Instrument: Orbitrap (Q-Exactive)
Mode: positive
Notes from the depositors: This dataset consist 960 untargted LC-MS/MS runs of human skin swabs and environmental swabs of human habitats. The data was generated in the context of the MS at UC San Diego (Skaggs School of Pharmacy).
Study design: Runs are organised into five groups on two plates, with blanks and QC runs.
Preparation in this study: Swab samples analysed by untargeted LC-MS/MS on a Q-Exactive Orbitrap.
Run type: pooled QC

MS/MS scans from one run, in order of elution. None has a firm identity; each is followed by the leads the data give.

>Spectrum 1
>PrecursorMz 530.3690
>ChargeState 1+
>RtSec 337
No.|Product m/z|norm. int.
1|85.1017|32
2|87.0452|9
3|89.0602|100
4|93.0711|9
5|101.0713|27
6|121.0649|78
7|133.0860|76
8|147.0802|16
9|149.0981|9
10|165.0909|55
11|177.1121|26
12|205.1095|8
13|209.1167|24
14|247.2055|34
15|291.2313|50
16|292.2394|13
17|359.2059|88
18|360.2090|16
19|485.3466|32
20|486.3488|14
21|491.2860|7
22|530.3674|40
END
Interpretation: Low-mass fragments fit 133.0860 C6H13O3+, 121.0649 C8H9O+, 101.0713 C4H9N2O+, 89.0602 C4H9O2+, 85.1017 C6H13+.

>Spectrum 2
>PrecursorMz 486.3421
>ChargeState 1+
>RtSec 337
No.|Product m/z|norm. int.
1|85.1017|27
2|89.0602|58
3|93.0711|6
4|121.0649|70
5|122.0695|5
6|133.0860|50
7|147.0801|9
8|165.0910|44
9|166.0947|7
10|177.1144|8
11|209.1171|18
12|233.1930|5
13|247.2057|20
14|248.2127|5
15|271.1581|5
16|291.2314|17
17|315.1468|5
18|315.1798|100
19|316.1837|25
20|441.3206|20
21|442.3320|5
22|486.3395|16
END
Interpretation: Likely formula C26H44O7 ([M+NH4]+, ion C26H48NO7+). Confidence 0.75.
Peak formulas, by exact mass: 85.1017 C6H13+ | 121.0649 C8H9O+ | 147.0801 C10H11O+ | 165.0910 C10H13O2+ | 209.1171 C12H17O3+ | 247.2057 C17H27O+ | 486.3395 C26H48NO7+ (precursor)
Candidates for C26H44O7 [M+NH4]+, with the chance of each: CCCCCCCCCc1ccc(OCCOCCOCCOCCOCCC(=O)O)cc1 0.13 | not listed 0.87

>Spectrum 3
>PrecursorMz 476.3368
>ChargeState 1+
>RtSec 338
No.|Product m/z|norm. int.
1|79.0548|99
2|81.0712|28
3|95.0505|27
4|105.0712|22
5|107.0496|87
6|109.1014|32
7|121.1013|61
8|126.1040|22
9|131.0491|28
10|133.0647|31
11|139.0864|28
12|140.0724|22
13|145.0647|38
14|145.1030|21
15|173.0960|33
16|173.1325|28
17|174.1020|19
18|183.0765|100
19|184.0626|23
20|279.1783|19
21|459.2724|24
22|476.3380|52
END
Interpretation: Best ion formula, uncertain: C28H46NO5+. Confidence 0.82.
Peak formulas, by exact mass: 79.0548 C6H7+ | 107.0496 C7H7O+ | 109.1014 C8H13+ | 121.1013 C9H13+ | 131.0491 C9H7O+ | 133.0647 C9H9O+ | 145.0647 C10H9O+ | 173.0960 C12H13O+ | 173.1325 C13H17+ | 476.3380 C28H46NO5+ (precursor)

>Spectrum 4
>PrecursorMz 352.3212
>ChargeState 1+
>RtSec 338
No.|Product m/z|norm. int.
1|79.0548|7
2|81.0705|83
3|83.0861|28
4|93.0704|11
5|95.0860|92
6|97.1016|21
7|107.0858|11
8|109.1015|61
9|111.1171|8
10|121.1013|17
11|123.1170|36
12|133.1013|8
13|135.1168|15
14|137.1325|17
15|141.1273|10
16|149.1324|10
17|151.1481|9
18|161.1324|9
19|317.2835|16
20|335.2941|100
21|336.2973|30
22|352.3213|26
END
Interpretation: Tentatively the lipid FA 22:3 (C22H38O2, [M+NH4]+). Confidence 0.55.
Peak formulas, by exact mass: 79.0548 C6H7+ | 81.0705 C6H9+ | 83.0861 C6H11+ | 93.0704 C7H9+ | 95.0860 C7H11+ | 97.1016 C7H13+ | 107.0858 C8H11+ | 109.1015 C8H13+ | 111.1171 C8H15+ | 121.1013 C9H13+ | 123.1170 C9H15+ | 133.1013 C10H13+ | 135.1168 C10H15+ | 137.1325 C10H17+ | 141.1273 C9H17O+ | 149.1324 C11H17+ | 151.1481 C11H19+ | 161.1324 C12H17+ | 335.2941 C22H39O2+ (NH3 lost) | 352.3213 C22H42NO2+ (precursor)

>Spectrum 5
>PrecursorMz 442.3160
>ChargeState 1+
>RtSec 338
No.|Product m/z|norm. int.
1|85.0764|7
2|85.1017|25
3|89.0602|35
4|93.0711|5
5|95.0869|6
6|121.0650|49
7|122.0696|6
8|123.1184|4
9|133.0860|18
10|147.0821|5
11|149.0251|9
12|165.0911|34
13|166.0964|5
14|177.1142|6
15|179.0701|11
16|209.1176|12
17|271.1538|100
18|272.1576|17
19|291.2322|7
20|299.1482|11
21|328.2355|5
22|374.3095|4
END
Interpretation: Likely formula C24H40O6 ([M+NH4]+, ion C24H44NO6+). Confidence 0.76.
Peak formulas, by exact mass: 85.1017 C6H13+ | 93.0711 C7H9+ | 121.0650 C8H9O+ | 165.0911 C10H13O2+ | 179.0701 C10H11O3+ | 209.1176 C12H17O3+ | 271.1538 C14H23O5+ | 291.2322 C19H31O2+

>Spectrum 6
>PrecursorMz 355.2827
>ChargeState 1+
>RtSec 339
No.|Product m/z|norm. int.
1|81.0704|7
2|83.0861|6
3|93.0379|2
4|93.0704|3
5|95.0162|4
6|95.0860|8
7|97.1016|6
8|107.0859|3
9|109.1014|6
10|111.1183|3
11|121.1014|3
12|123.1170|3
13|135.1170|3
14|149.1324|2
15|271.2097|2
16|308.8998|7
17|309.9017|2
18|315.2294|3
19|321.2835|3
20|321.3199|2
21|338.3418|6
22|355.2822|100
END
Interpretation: Low-mass fragments fit 149.1324 C11H17+, 135.1170 C10H15+, 123.1170 C9H15+, 121.1014 C9H13+, 109.1014 C8H13+, 107.0859 C8H11+, 97.1016 C7H13+, 95.0860 C7H11+, 93.0704 C7H9+, 83.0861 C6H11+, 81.0704 C6H9+.

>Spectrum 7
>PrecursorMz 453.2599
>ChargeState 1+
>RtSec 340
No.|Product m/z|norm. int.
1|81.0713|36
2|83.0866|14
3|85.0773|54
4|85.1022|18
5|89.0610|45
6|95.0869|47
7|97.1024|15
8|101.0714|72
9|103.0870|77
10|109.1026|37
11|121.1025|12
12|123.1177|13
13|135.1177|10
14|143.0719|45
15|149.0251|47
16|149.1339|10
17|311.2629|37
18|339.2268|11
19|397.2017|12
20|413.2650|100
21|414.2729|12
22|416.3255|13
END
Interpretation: Low-mass fragments fit 135.1177 C10H15+, 103.0870 C4H11N2O+, 101.0714 C4H9N2O+.

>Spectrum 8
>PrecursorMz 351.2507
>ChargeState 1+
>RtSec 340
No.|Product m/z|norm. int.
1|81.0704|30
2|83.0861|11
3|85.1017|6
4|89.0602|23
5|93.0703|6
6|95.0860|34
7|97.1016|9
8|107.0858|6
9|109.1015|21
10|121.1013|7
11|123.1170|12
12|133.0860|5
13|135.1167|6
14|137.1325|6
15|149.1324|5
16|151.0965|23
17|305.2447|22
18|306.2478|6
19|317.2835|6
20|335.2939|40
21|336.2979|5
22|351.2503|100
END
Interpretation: Likely formula C19H36O4 ([M+Na]+, ion C19H36NaO4+). Confidence 0.85.
Peak formulas, by exact mass: 81.0704 C6H9+ | 83.0861 C6H11+ | 85.1017 C6H13+ | 93.0703 C7H9+ | 95.0860 C7H11+ | 97.1016 C7H13+ | 107.0858 C8H11+ | 109.1015 C8H13+ | 121.1013 C9H13+ | 123.1170 C9H15+ | 135.1167 C10H15+ | 137.1325 C10H17+ | 149.1324 C11H17+ | 151.0965 C6H15O4+ | 351.2503 C19H36NaO4+ (precursor)

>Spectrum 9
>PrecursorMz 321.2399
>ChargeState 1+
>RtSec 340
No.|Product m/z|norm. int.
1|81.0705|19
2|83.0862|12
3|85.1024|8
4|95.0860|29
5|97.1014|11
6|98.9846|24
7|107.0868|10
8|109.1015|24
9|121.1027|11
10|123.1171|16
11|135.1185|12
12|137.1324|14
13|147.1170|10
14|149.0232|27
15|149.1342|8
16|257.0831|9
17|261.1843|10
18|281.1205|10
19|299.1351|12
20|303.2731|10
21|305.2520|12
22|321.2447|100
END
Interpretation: Low-mass fragments fit 137.1324 C10H17+, 123.1171 C9H15+, 109.1015 C8H13+, 97.1014 C7H13+, 95.0860 C7H11+, 83.0862 C6H11+, 81.0705 C6H9+. Tentative formulas, best first: C18H34NaO3+, score 0.10.

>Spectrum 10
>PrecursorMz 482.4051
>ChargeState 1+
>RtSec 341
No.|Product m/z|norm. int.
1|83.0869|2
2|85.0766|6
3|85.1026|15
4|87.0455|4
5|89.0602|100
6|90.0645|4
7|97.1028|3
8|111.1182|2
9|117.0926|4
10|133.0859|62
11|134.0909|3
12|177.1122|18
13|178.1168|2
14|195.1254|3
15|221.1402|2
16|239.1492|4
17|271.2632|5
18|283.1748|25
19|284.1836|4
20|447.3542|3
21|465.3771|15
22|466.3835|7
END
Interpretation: Likely formula C25H52O7 ([M+NH4]+, ion C25H56NO7+). Class: Organooxygen compounds. A better scan would help confirm this. Confidence 0.84.
Peak formulas, by exact mass: 239.1492 C10H23O6+
Candidates for C25H52O7 [M+NH4]+, with the chance of each: CCCCCCCCCCCCCOCCOCCOCCOCCOCCOCCO 0.22 | CCCCCCCCCCCC(C)OCCOCCOCCOCCOCCOCCO (in silico) 0.06 | not listed 0.72

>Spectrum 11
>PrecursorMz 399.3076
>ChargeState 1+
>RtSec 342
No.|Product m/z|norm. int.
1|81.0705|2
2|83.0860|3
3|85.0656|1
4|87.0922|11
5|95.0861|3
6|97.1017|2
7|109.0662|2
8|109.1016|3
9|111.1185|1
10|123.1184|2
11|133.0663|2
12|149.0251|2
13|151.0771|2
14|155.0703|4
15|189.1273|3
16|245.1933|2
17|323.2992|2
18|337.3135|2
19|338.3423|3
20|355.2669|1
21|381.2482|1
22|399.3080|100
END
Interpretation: Best ion formula, uncertain: C21H44NaO5+. A better scan would help confirm this.

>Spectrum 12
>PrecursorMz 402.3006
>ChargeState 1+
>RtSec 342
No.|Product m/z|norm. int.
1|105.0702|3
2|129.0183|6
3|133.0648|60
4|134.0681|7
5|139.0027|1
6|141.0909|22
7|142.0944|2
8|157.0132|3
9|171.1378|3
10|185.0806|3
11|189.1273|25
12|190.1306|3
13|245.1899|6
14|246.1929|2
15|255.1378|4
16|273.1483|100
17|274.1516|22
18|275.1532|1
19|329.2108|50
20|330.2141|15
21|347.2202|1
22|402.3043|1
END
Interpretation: Tentative formulas, best first: C25H40NO3+, score 0.85. The first would be C25H39NO3 as [M+H]+. If C25H40NO3+: assigned ions: 329.2108 C21H29O3+, 273.1483 C17H21O3+, 245.1899 C17H25O+, 189.1273 C13H17O+, 141.0909 C8H13O2+, 133.0648 C9H9O+.

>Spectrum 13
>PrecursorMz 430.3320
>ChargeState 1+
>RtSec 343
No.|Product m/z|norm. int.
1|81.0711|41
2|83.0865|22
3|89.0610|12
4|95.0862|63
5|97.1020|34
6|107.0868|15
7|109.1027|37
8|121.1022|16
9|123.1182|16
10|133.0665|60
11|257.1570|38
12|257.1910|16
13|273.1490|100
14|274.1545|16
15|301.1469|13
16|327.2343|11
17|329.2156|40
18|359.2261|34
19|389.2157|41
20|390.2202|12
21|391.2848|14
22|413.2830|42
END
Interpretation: Low-mass fragments fit 95.0862 C7H11+.

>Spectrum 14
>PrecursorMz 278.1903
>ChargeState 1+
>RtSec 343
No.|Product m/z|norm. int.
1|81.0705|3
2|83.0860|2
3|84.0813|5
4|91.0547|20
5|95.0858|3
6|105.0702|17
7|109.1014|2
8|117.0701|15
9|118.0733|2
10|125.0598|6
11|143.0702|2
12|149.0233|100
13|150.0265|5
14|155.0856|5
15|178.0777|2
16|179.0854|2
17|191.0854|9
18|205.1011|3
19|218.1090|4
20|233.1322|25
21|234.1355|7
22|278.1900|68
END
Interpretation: Ion formula C20H24N+; adduct and structure open.

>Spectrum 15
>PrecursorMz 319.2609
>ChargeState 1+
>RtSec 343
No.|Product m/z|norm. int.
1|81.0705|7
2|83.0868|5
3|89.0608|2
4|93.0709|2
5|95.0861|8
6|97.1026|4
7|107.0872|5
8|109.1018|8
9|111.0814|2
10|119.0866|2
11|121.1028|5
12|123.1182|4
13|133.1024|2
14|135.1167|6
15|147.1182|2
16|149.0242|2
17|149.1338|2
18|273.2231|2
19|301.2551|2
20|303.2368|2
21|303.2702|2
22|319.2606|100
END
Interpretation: Best ion formula, uncertain: C19H36NaO2+.

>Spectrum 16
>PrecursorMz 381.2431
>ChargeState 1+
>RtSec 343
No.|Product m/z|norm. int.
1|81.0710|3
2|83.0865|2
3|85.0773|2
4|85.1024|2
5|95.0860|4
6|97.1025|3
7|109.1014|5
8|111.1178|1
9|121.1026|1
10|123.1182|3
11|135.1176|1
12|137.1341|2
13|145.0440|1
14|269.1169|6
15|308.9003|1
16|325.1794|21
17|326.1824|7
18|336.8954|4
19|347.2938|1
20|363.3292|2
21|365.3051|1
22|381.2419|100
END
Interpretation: Low-mass fragments fit 135.1176 C10H15+, 109.1014 C8H13+, 95.0860 C7H11+.

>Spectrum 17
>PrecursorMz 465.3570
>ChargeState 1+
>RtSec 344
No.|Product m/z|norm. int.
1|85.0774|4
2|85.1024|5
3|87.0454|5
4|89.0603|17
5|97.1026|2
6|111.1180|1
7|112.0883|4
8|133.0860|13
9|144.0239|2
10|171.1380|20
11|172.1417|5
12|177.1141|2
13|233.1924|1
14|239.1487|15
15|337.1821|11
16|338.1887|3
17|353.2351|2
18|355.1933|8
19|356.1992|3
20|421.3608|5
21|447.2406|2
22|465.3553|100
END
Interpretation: Low-mass fragments fit 171.1380 C10H19O2+, 133.0860 C6H13O3+, 89.0603 C4H9O2+.

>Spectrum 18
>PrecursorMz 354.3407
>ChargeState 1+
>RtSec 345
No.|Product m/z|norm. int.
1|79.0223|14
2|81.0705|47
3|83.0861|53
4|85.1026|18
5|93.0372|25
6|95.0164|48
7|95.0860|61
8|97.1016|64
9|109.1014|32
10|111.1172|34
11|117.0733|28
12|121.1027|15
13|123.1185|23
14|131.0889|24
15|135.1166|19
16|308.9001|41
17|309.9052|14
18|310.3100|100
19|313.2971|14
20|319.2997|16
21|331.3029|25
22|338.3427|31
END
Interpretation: Low-mass fragments fit 135.1166 C10H15+, 111.1172 C8H15+, 109.1014 C8H13+, 97.1016 C7H13+, 95.0860 C7H11+, 83.0861 C6H11+, 81.0705 C6H9+.

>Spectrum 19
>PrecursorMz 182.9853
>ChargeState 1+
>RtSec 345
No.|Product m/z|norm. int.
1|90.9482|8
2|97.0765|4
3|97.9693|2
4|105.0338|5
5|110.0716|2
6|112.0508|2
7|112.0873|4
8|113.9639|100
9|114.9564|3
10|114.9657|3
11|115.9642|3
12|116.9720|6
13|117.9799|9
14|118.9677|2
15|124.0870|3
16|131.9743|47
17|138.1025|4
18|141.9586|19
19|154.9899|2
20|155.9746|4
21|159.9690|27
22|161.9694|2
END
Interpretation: Reads as inorganic or metal-containing ion. Confidence 0.80.

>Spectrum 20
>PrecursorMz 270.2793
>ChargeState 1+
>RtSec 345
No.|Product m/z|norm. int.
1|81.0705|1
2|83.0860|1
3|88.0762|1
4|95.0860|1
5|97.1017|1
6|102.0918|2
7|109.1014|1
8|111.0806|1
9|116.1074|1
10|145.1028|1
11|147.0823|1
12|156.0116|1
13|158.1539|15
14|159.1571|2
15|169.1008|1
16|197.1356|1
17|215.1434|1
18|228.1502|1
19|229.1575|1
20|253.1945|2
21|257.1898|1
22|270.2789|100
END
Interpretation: Likely formula C17H35NO ([M+H]+, ion C17H36NO+). Confidence 0.87.
Peak formulas, by exact mass: 81.0705 C6H9+ | 83.0860 C6H11+ | 88.0762 C4H10NO+ | 95.0860 C7H11+ | 97.1017 C7H13+ | 102.0918 C5H12NO+ | 109.1014 C8H13+ | 111.0806 C7H11O+ | 116.1074 C6H14NO+ | 158.1539 C9H20NO+ | 270.2789 C17H36NO+ (precursor)
Candidates for C17H35NO [M+H]+, with the chance of each: N-octylnonanamide, CCCCCCCCNC(=O)CCCCCCCC 0.27 | 7-methyl-N-octyloctanamide, CCCCCCCCNC(=O)CCCCCC(C)C 0.04 | not listed 0.69

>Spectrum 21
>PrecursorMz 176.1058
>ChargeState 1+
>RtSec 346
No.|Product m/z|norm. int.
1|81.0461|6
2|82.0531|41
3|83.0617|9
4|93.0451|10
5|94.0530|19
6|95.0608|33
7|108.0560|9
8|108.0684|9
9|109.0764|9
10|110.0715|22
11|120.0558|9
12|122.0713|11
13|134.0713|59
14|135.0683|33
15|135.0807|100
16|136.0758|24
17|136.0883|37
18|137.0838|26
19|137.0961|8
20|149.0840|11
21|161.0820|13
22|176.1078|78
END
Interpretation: Low-mass fragments fit 137.0961 C9H13O+, 136.0758 C8H10NO+, 135.0807 C9H11O+, 134.0713 C7H8N3+, 122.0713 C6H8N3+, 120.0558 C6H6N3+, 110.0715 C5H8N3+, 109.0764 C6H9N2+, 108.0560 C5H6N3+.

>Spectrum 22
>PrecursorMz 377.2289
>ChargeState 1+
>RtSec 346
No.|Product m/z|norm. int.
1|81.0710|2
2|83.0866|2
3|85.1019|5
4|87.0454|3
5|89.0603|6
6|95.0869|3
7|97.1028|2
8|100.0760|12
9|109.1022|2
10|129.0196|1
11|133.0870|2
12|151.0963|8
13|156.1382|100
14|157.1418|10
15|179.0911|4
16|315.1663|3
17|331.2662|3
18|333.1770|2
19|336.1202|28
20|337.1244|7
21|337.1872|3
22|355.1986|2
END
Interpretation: Low-mass fragments fit 156.1382 C9H18NO+, 100.0760 C5H10NO+, 89.0603 C4H9O2+, 85.1019 C6H13+. Tentative formulas, best first: C17H33N2O7+, score 0.12.
